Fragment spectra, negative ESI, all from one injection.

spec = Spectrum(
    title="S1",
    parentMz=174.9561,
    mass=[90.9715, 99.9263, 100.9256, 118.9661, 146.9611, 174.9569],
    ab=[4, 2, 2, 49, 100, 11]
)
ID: Reads as calcium adduct ion (CaC3H3O6-). Retention time: 711 s. Energy setting: 57.

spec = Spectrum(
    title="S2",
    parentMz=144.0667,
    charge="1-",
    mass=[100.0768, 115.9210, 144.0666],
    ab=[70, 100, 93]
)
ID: Best ion formula, uncertain: C6H10NO3-. Retention time: 719 s. Energy setting: 57.

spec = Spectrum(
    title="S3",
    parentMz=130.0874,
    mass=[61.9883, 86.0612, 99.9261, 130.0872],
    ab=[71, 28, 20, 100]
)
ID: Best ion formula, uncertain: C6H12NO2-. The spectrum may be mixed. Retention time: 718 s. Energy setting: 57.

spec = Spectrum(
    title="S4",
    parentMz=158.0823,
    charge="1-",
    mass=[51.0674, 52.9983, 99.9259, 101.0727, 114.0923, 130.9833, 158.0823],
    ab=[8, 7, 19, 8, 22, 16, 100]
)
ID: Ion C7H12NO3-, likely [M-H]- of C7H13NO3; structure open. Retention time: 712 s. Energy setting: 57.

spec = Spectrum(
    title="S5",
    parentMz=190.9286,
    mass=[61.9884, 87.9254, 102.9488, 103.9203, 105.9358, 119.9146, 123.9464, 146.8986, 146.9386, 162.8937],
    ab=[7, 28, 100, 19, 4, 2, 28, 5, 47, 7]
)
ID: Likely inorganic or metal-containing ion. Retention time: 711 s. Energy setting: 57.

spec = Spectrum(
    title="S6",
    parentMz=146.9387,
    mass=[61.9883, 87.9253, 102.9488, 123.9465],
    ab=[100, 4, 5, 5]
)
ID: Likely inorganic or metal-containing ion. A better scan would help confirm this. The spectrum may be mixed. Retention time: 712 s. Energy setting: 57.

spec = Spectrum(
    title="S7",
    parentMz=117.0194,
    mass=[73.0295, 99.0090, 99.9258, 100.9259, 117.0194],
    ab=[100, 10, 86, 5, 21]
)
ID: Likely Succinic acid, O=C(O)CCC(=O)O (C4H6O4, [M-H]-). Retention time: 717 s. Energy setting: 57.
Peak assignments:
117.0194 C4H5O4- (precursor)
99.0090 C4H3O3- loss of H2O
73.0295 C3H5O2- loss of CO2
Chance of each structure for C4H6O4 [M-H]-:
Succinic acid, O=C(O)CCC(=O)O 75%
not listed 25%

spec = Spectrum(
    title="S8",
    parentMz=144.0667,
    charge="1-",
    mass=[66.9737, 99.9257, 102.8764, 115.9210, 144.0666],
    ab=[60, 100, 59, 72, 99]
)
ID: Best ion formula, uncertain: C6H10NO3-. Retention time: 711 s. Energy setting: 57.

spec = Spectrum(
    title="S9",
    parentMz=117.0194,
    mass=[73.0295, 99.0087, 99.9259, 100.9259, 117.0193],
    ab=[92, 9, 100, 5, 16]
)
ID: Likely Succinic acid, O=C(O)CCC(=O)O (C4H6O4, [M-H]-). Retention time: 712 s. Energy setting: 57.

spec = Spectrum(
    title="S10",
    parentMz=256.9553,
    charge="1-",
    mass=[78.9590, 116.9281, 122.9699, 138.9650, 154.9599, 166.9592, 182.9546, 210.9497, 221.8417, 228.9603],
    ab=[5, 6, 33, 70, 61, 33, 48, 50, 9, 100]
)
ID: Likely inorganic or metal-containing ion. Retention time: 715 s. Energy setting: 57.

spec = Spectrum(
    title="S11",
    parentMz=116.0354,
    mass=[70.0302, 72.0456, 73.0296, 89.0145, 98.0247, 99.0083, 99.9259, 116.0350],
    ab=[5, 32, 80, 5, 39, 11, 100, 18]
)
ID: The ion is C4H6NO3-. Retention time: 713 s. Energy setting: 57.
Peak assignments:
116.0350 C4H6NO3- (precursor)
99.0083 C4H3O3- loss of NH3
98.0247 C4H4NO2- loss of H2O
73.0296 C3H5O2- loss of HNCO
72.0456 C3H6NO- loss of CO2
70.0302 C3H4NO- loss of CH2O2

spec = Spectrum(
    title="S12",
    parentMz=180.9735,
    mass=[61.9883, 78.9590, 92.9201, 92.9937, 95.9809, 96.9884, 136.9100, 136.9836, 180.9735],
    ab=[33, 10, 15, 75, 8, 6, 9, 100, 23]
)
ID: Likely inorganic or metal-containing ion. Retention time: 714 s. Energy setting: 57.

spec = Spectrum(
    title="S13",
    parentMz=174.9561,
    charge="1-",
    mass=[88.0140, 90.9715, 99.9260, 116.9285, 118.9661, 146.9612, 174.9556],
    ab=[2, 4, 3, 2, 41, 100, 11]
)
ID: Reads as calcium adduct ion (CaC3H3O6-). Retention time: 716 s. Energy setting: 57.

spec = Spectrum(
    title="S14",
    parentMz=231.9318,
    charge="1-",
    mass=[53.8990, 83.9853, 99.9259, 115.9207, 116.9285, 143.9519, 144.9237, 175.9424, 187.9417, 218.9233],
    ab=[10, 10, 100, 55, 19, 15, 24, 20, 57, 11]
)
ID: Likely inorganic or metal-containing ion. Retention time: 719 s. Energy setting: 57.

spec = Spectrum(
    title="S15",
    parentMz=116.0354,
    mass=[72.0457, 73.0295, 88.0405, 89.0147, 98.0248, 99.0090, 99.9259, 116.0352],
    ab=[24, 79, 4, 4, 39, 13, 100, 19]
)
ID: The ion is C4H6NO3-. Retention time: 718 s. Energy setting: 57.
Peak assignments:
116.0352 C4H6NO3- (precursor)
99.0090 C4H3O3- loss of NH3
98.0248 C4H4NO2- loss of H2O
88.0405 C3H6NO2- loss of CO
73.0295 C3H5O2- loss of HNCO
72.0457 C3H6NO- loss of CO2

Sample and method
Source given for the study: Eggerthella lenta
Acquired on: Thermo Q Exactive HF hybrid Orbitrap
Run details: material: Bacterial culture supernatant; chromatography: HILIC; ACQUITY UPLC BEH Amide (150 x 2.1mm,1.7um); sample: HR_c_TP4i_1; time: 56; strain: c; arg group: HR
Title: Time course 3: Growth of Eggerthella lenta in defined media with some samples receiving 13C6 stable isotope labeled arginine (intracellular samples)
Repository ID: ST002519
